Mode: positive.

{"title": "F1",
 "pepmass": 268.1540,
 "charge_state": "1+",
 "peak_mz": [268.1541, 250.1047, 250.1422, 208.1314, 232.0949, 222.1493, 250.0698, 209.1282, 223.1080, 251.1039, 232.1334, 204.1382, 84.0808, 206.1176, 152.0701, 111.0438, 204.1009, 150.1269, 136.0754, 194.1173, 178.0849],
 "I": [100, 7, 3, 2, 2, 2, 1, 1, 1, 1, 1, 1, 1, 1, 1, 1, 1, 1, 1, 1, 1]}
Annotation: Composition C14H22NO4+; not identified further. Retention time: 67 s.

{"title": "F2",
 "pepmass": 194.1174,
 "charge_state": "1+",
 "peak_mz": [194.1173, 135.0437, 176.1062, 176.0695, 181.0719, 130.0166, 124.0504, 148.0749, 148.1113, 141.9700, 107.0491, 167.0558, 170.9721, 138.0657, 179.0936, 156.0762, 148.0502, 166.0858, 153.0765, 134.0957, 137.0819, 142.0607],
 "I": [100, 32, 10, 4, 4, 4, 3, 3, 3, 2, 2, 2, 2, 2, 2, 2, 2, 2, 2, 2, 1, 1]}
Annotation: Likely formula C11H15NO2 ([M+H]+, ion C11H16NO2+). A better scan would help confirm this. Estimated probability 0.76. Retention time: 67 s.
Peak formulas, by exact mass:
  m/z 107.0491 C7H7O+
  m/z 134.0957 C9H12N+
  m/z 135.0437 C8H7O2+
  m/z 148.0749 C9H10NO+
  m/z 148.1113 C10H14N+
  m/z 166.0858 C9H12NO2+
  m/z 176.1062 C11H14NO+
  m/z 194.1173 C11H16NO2+ precursor

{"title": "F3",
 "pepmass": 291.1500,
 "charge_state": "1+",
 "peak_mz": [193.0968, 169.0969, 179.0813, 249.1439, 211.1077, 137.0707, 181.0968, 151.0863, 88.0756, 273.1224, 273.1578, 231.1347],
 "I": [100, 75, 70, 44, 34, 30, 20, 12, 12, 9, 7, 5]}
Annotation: By mass alone: 169.0969 C8H13N2O2+, 88.0756 C4H10NO+. Retention time: 68 s.

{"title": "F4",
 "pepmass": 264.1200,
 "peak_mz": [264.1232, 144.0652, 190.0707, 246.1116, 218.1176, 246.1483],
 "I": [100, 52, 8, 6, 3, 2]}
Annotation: Likely formula C14H17NO4 ([M+H]+, ion C14H18NO4+). Estimated probability 0.76. Retention time: 70 s.
Structure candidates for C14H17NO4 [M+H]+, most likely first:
  2-morpholin-4-yl-4-oxo-4-phenylbutanoic acid, O=C(CC(C(=O)O)N1CCOCC1)c1ccccc1 32%
  something else 68%
Peak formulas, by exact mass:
  m/z 144.0652 C6H10NO3+
  m/z 218.1176 C13H16NO2+
  m/z 246.1116 C14H16NO3+
  m/z 264.1232 C14H18NO4+ precursor

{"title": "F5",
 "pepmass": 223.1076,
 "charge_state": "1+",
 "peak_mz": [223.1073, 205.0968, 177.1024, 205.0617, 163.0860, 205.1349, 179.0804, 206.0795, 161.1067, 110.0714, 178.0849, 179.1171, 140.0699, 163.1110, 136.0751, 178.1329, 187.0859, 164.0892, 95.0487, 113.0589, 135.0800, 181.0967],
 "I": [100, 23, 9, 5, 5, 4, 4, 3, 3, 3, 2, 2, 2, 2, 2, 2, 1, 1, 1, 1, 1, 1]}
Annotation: Likely formula C11H14N2O3 ([M+H]+, ion C11H15N2O3+). Estimated probability 0.73. Retention time: 71 s.
Peak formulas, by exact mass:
  m/z 95.0487 C6H7O+
  m/z 113.0589 C6H9O2+
  m/z 135.0800 C9H11O+
  m/z 136.0751 C8H10NO+
  m/z 140.0699 C7H10NO2+
  m/z 161.1067 C10H13N2+
  m/z 163.0860 C9H11N2O+
  m/z 177.1024 C10H13N2O+
  m/z 179.0804 C9H11N2O2+
  m/z 179.1171 C10H15N2O+
  m/z 181.0967 C9H13N2O2+
  m/z 187.0859 C11H11N2O+
  m/z 205.0968 C11H13N2O2+
  m/z 223.1073 C11H15N2O3+ precursor

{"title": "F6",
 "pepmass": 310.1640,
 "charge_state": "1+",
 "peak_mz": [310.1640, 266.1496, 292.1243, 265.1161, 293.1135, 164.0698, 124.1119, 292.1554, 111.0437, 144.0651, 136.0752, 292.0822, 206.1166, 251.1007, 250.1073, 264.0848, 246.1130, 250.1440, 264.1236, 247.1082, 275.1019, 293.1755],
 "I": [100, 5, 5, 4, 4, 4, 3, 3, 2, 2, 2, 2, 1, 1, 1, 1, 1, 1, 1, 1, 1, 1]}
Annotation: Best ion formula, uncertain: C16H24NO5+. Another ion of the same compound would help confirm this. Retention time: 73 s.

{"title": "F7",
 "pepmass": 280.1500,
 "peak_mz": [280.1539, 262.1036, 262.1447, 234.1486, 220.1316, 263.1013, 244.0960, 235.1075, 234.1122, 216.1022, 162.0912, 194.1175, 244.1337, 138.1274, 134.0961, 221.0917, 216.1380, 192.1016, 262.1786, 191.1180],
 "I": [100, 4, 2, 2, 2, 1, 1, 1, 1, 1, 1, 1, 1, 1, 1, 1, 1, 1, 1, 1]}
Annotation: By mass alone: 138.1274 C9H16N+. Retention time: 75 s.

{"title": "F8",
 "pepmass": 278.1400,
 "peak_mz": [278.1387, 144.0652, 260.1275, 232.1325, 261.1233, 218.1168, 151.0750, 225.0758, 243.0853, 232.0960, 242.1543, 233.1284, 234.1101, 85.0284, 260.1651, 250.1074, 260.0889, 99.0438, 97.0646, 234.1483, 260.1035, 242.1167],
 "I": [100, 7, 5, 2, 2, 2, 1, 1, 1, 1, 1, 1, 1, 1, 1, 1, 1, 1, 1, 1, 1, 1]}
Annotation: Best ion formula, uncertain: C15H20NO4+. Estimated probability 0.79. Retention time: 77 s.
Peak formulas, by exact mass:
  m/z 85.0284 C4H5O2+
  m/z 97.0646 C6H9O+
  m/z 99.0438 C5H7O2+
  m/z 144.0652 C6H10NO3+
  m/z 151.0750 C9H11O2+
  m/z 218.1168 C13H16NO2+
  m/z 232.0960 C13H14NO3+
  m/z 232.1325 C14H18NO2+
  m/z 234.1483 C14H20NO2+
  m/z 242.1167 C15H16NO2+
  m/z 250.1074 C13H16NO4+
  m/z 260.1275 C15H18NO3+
  m/z 278.1387 C15H20NO4+ precursor

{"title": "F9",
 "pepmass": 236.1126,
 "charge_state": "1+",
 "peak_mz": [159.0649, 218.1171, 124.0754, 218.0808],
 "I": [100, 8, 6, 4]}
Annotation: Likely triacetin, CC(=O)OCC(COC(C)=O)OC(C)=O (C9H14O6, [M+NH4]+). Estimated probability 0.81. Retention time: 81 s.
Structure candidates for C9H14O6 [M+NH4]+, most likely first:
  triacetin, CC(=O)OCC(COC(C)=O)OC(C)=O 81%
  1,1-diacetyloxypropan-2-yl acetate, CC(=O)OC(C)C(OC(C)=O)OC(C)=O 4%
  something else 15%
Peak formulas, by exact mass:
  m/z 159.0649 C7H11O4+

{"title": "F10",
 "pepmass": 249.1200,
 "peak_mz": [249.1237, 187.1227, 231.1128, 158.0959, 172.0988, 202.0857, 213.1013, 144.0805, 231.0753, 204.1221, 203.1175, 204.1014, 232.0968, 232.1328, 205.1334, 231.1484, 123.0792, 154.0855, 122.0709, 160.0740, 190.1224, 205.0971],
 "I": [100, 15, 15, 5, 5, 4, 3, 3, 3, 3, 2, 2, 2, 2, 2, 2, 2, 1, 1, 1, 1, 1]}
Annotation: By mass alone: 154.0855 C8H12NO2+. Retention time: 82 s.

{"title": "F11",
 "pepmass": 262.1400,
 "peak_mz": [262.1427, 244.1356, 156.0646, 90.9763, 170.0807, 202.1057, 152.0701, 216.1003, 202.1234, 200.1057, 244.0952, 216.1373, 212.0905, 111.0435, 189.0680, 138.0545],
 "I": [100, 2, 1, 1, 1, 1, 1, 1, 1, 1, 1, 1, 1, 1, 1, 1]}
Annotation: By mass alone: 170.0807 C8H12NO3+, 152.0701 C8H10NO2+, 138.0545 C7H8NO2+, 111.0435 C6H7O2+. Retention time: 83 s.

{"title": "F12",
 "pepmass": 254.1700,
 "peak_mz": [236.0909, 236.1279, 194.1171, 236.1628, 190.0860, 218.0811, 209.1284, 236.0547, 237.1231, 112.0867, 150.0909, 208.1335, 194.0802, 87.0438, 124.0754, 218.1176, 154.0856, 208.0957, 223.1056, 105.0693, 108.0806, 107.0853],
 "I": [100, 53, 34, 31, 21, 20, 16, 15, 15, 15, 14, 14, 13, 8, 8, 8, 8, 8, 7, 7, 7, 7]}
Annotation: By mass alone: 112.0867 C5H10N3+, 108.0806 C7H10N+, 107.0853 C8H11+, 105.0693 C8H9+. Retention time: 84 s.

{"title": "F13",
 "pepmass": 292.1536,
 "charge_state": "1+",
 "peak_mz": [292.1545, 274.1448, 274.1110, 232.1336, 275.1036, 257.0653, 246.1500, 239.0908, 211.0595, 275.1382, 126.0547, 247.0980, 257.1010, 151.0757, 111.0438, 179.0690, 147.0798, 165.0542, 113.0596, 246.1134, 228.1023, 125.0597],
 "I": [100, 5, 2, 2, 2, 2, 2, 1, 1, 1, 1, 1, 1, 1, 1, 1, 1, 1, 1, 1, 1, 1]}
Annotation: Best ion formula, uncertain: C16H22NO4+. A better scan would help confirm this. Retention time: 84 s.

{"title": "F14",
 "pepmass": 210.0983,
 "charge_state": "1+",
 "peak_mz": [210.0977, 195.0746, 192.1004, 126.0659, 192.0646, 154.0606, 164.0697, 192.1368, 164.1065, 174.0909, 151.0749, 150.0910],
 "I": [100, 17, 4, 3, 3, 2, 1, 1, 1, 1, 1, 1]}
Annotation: Likely formula C8H11N5O2 ([M+H]+, ion C8H12N5O2+). Likely class: Imidazopyrimidines. Estimated probability 0.87. Retention time: 86 s.
Structure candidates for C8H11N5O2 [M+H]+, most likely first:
  8-Aminocaffeine, Cn1c(=O)c2c(nc(N)n2C)n(C)c1=O 7%
  8-hydroxy-6-imino-1,3,9-trimethylpurin-2-one, Cn1c(=N)c2nc(O)n(C)c2n(C)c1=O 5%
  2-amino-6-methoxy-7,9-dimethylpurin-8-one, COc1nc(N)nc2c1n(C)c(=O)n2C 4%
  something else 84%
Peak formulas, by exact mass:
  m/z 126.0659 C5H8N3O+
  m/z 154.0606 C6H8N3O2+
  m/z 192.0646 C8H8N4O2+•
  m/z 195.0746 C7H9N5O2+•
  m/z 210.0977 C8H12N5O2+ precursor

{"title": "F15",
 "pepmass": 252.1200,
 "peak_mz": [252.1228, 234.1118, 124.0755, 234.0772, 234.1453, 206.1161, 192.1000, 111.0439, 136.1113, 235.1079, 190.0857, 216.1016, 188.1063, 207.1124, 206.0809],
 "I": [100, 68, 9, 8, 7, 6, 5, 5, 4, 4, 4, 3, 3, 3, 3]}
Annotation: Best ion formula, uncertain: C13H18NO4+. Estimated probability 0.79. Retention time: 87 s.
Peak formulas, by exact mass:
  m/z 111.0439 C6H7O2+
  m/z 124.0755 C7H10NO+
  m/z 136.1113 C9H14N+
  m/z 188.1063 C12H14NO+
  m/z 190.0857 C11H12NO2+
  m/z 206.0809 C11H12NO3+
  m/z 216.1016 C13H14NO2+
  m/z 234.1118 C13H16NO3+
  m/z 252.1228 C13H18NO4+ precursor

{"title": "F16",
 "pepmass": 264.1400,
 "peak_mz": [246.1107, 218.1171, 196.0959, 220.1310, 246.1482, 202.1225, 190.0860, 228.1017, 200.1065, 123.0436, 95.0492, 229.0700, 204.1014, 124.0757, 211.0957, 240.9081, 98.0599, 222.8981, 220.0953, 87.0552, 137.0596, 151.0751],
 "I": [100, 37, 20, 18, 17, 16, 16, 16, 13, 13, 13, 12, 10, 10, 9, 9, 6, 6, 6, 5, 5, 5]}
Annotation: By mass alone: 124.0757 C7H10NO+, 98.0599 C5H8NO+, 95.0492 C6H7O+. Retention time: 88 s.

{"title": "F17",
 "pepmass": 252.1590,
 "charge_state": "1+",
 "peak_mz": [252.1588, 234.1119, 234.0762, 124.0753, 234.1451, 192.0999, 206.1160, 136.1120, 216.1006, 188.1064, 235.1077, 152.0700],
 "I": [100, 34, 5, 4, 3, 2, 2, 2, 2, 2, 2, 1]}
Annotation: Best ion formula, uncertain: C14H22NO3+. Retention time: 89 s.

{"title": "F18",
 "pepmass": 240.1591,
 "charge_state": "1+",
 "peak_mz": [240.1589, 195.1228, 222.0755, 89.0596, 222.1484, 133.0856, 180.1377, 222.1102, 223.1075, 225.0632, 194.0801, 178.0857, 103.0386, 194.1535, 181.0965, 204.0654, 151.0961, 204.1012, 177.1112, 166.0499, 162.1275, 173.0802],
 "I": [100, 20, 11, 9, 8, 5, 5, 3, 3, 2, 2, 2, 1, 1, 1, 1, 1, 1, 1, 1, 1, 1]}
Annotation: Composition C13H22NO3+; not identified further. A better scan would help confirm this. Retention time: 90 s.

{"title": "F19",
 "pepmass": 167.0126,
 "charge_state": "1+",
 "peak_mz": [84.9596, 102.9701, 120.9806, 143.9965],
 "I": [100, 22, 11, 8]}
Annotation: Reads as inorganic or metal-containing ion. Estimated probability 0.80. Retention time: 91 s.

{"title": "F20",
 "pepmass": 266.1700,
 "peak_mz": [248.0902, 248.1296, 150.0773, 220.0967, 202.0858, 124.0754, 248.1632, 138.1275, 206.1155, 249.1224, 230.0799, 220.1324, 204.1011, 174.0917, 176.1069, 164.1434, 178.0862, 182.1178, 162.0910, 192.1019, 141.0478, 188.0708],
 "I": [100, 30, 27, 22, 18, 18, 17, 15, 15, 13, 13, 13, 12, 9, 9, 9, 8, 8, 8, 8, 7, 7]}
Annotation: By mass alone: 164.1434 C11H18N+, 138.1275 C9H16N+. Retention time: 92 s.

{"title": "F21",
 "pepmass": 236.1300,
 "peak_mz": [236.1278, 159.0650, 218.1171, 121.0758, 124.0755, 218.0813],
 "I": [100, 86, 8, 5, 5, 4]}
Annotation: Best ion formula, uncertain: C13H18NO3+. Retention time: 97 s.

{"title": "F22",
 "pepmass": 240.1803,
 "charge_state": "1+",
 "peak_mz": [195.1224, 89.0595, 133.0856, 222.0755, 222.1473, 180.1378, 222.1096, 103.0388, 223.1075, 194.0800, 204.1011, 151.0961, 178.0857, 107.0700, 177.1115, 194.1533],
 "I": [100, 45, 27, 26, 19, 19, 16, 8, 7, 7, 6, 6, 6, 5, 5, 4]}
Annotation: Likely formula C10H22O5 ([M+NH4]+, ion C10H26NO5+). A better scan would help confirm this. Estimated probability 0.85. Retention time: 98 s.
Peak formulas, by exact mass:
  m/z 89.0595 C4H9O2+
  m/z 103.0388 C4H7O3+
  m/z 107.0700 C4H11O3+
  m/z 151.0961 C6H15O4+
  m/z 177.1115 C8H17O4+
  m/z 195.1224 C8H19O5+
